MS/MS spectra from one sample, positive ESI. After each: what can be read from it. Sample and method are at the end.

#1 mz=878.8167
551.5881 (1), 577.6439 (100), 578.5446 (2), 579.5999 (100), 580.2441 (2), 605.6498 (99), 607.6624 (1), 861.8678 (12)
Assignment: Composition C55H108NO6+; not identified further. This scan alone may not settle the call. Elutes at 29.0 min.

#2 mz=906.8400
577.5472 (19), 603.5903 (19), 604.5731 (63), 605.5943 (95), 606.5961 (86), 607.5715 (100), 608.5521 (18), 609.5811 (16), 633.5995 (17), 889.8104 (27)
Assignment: Composition C57H110NO6+; not identified further. What was isolated is the M+2 isotope of that ion. Elutes at 29.0 min.

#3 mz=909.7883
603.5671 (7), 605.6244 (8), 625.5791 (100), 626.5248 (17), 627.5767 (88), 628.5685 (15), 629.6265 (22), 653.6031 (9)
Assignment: Composition C57H106NaO6+; not identified further. This scan alone may not settle the call. Elutes at 29.0 min.

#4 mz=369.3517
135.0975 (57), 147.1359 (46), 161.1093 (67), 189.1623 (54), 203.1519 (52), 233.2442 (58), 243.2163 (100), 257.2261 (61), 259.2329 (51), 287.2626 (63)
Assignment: Best ion formula, uncertain: C27H45+. This scan alone may not settle the call. Some main peaks are unassigned, so the spectrum may be mixed. Elutes at 29.0 min.

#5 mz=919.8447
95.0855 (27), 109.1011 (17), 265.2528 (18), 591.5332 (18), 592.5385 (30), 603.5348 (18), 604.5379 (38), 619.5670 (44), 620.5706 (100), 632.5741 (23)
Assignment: Best ion formula, uncertain: C57H111N2O6+. Another ion of the same compound would help confirm this. Estimated probability 0.70. Elutes at 29.0 min.
Assigned peaks: 95.0855 = C7H11+ | 109.1011 = C8H13+ | 265.2528 = C18H33O+ | 603.5348 = C39H71O4+ | 619.5670 = C40H75O4+ | 632.5741 = C41H76O4+•

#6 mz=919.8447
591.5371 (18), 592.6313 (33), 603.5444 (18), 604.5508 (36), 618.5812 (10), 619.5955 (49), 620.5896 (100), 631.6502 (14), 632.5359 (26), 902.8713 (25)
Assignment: Best ion formula, uncertain: C57H111N2O6+. Another ion of the same compound would help confirm this. Elutes at 29.0 min.

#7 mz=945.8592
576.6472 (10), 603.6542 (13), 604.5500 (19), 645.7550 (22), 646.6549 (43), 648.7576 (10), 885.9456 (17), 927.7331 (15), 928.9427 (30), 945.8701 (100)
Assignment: Best ion formula, uncertain: C59H113N2O6+. Another ion of the same compound would help confirm this. Elutes at 29.1 min.

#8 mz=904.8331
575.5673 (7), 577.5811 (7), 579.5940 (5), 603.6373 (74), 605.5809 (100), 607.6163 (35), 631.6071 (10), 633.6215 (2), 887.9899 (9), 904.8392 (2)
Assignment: Best ion formula, uncertain: C57H110NO6+. This scan alone may not settle the call. Elutes at 29.1 min.

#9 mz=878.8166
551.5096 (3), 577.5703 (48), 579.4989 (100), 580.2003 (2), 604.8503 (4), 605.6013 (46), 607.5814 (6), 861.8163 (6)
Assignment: Best ion formula, uncertain: C55H108NO6+. Elutes at 29.1 min.
Assigned peaks: 579.4989 = C36H67O5+

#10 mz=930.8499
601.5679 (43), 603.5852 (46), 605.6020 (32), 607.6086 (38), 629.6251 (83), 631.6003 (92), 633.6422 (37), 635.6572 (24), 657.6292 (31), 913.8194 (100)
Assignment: Best ion formula, uncertain: C59H112NO6+. Class: Glycerolipids. Estimated probability 0.89. Elutes at 29.2 min.
Assigned peaks: 629.6251 = C43H81O2+ | 631.6003 = C42H79O3+ | 913.8194 = C59H109O6+

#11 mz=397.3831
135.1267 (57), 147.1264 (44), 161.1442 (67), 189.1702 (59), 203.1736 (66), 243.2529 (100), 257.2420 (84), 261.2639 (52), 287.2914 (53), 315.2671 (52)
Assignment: Best ion formula, uncertain: C29H49+. This scan alone may not settle the call. Some main peaks are unassigned, so the spectrum may be mixed. Elutes at 29.2 min.

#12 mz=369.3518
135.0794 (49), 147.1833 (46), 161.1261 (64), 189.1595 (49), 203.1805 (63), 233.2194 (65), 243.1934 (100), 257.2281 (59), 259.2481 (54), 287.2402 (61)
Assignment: Best ion formula, uncertain: C27H45+. This scan alone may not settle the call. Some main peaks are unassigned, so the spectrum may be mixed. Elutes at 29.2 min.

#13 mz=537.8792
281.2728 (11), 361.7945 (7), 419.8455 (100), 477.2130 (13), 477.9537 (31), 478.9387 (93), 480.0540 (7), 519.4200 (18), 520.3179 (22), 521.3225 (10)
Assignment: Likely inorganic or metal-containing ion. This scan alone may not settle the call. Estimated probability 0.78. Elutes at 29.2 min.

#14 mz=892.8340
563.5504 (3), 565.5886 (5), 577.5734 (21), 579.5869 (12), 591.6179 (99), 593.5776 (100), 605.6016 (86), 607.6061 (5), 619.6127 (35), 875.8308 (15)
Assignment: Best ion formula, uncertain: C56H110NO6+. This scan alone may not settle the call. Elutes at 29.2 min.

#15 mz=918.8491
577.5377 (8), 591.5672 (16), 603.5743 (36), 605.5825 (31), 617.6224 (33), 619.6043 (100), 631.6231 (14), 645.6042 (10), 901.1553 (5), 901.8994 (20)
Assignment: Likely formula C58H108O6 ([M+NH4]+, ion C58H112NO6+). Class: Glycerolipids. Estimated probability 0.87. Elutes at 29.2 min.
Assigned peaks: 617.6224 = C42H81O2+ | 619.6043 = C41H79O3+ | 645.6042 = C39H81O6+

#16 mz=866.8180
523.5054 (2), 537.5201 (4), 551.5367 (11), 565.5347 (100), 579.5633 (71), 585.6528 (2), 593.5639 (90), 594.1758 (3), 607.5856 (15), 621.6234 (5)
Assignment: Best ion formula, uncertain: C54H108NO6+. This scan alone may not settle the call. Elutes at 29.3 min.

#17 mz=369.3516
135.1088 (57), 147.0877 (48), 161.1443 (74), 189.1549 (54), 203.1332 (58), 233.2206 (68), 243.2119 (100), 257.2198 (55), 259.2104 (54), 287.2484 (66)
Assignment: Best ion formula, uncertain: C27H45+. Some main peaks are unassigned, so the spectrum may be mixed. Elutes at 29.3 min.

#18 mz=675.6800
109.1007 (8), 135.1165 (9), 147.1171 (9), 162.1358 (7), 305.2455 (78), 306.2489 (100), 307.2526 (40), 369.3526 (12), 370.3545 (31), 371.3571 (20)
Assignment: Fragments with one fitting formula: 147.1171 C11H15+, 135.1165 C10H15+, 109.1007 C8H13+. No formula scored well. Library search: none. Elutes at 29.4 min.

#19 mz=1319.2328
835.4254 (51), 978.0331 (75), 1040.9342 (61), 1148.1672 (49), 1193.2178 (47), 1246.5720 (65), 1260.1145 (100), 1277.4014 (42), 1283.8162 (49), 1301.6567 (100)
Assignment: Best ion formula, uncertain: C90H160NO4+. Another ion of the same compound would help confirm this. Some main peaks are unassigned, so the spectrum may be mixed. Elutes at 29.4 min.

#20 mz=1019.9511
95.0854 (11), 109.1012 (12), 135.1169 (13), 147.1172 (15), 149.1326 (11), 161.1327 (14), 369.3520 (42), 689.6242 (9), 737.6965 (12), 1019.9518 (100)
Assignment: Likely formula C72H122O2 ([M+H]+, ion C72H123O2+). This scan alone may not settle the call. Estimated probability 0.71. Elutes at 29.4 min.
Assigned peaks: 95.0854 = C7H11+ | 109.1012 = C8H13+ | 135.1169 = C10H15+ | 147.1172 = C11H15+ | 149.1326 = C11H17+ | 161.1327 = C12H17+ | 369.3520 = C27H45+ | 689.6242 = C48H81O2+ | 737.6965 = C54H89+ | 1019.9518 = C72H123O2+ precursor
Possible structures for C72H122O2 [M+H]+ (probability): CC(C)CCCC(C)C1CCC2C3CC=C4CC(CCCCCCCCC=CCCCCCCCC(=O)OC5CCC6(C)C(=CCC7C6CCC6(C)C(C(C)CCCC(C)C)CCC76)C5)CCC4(C)C3CCC12C: 0.25 | none of these: 0.75

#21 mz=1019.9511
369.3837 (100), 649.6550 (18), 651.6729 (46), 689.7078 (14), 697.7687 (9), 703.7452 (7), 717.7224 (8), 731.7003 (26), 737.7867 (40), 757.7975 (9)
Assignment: Best ion formula, uncertain: C72H123O2+. This scan alone may not settle the call. Some main peaks are unassigned, so the spectrum may be mixed. Elutes at 29.4 min.

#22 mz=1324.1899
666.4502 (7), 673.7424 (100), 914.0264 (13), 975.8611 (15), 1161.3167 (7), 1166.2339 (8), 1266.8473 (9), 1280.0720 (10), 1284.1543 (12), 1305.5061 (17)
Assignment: Composition C90H156NaO4+; not identified further. Another ion of the same compound would help confirm this. Some main peaks are unassigned, so the spectrum may be mixed. Elutes at 29.4 min.

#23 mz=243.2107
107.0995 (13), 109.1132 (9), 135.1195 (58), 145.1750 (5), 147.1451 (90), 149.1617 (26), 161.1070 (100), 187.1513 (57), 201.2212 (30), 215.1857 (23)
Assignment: Composition C18H27+; not identified further. This scan alone may not settle the call. Some main peaks are unassigned, so the spectrum may be mixed. Elutes at 29.4 min.

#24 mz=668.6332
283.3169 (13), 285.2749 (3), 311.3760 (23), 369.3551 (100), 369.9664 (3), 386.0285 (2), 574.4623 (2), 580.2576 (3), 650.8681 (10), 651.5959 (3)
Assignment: Best ion formula, uncertain: C45H82NO2+. Elutes at 29.5 min.

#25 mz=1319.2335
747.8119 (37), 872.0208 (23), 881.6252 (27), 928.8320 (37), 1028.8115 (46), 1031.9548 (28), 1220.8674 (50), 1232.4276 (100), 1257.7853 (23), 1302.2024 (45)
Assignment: Best ion formula, uncertain: C90H160NO4+. Another ion of the same compound would help confirm this. Elutes at 29.5 min.

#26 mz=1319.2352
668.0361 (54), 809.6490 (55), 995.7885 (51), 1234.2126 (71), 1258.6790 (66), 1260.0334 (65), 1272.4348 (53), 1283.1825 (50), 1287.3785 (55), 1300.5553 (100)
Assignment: Best ion formula, uncertain: C90H160NO4+. Another ion of the same compound would help confirm this. Elutes at 29.6 min.

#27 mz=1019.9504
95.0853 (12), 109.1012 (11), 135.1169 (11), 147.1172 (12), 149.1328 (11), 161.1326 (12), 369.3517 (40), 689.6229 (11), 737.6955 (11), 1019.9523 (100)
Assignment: Likely formula C72H122O2 ([M+H]+, ion C72H123O2+). This scan alone may not settle the call. Estimated probability 0.71. Elutes at 29.6 min.
Assigned peaks: 95.0853 = C7H11+ | 109.1012 = C8H13+ | 135.1169 = C10H15+ | 147.1172 = C11H15+ | 149.1328 = C11H17+ | 161.1326 = C12H17+ | 369.3517 = C27H45+ | 689.6229 = C48H81O2+ | 737.6955 = C54H89+ | 1019.9523 = C72H123O2+ precursor
Possible structures for C72H122O2 [M+H]+ (probability): CC(C)CCCC(C)C1CCC2C3CC=C4CC(CCCCCCCCC=CCCCCCCCC(=O)OC5CCC6(C)C(=CCC7C6CCC6(C)C(C(C)CCCC(C)C)CCC76)C5)CCC4(C)C3CCC12C: 0.25 | none of these: 0.75

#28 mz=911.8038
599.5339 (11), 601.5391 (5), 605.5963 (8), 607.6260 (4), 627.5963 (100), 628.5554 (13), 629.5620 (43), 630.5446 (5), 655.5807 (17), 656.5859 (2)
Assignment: Composition C57H108NaO6+; not identified further. This scan alone may not settle the call. Elutes at 29.6 min.

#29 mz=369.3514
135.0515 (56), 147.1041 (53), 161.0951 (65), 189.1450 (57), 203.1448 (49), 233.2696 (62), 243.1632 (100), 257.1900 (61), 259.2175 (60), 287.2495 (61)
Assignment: Composition C27H45+; not identified further. This scan alone may not settle the call. Some main peaks are unassigned, so the spectrum may be mixed. Elutes at 29.6 min.

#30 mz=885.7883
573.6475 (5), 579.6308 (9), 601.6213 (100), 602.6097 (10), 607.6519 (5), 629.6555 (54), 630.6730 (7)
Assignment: Composition C55H106NaO6+; not identified further. This scan alone may not settle the call. Elutes at 29.7 min.

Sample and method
Mass spectrometer: LTQ Velos ETD
Preparation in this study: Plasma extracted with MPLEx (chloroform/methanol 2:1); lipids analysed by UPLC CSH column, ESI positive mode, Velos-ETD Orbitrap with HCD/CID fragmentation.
Method: LC-MS/MS lipidomics, positive mode
Run type: pooled QC
Data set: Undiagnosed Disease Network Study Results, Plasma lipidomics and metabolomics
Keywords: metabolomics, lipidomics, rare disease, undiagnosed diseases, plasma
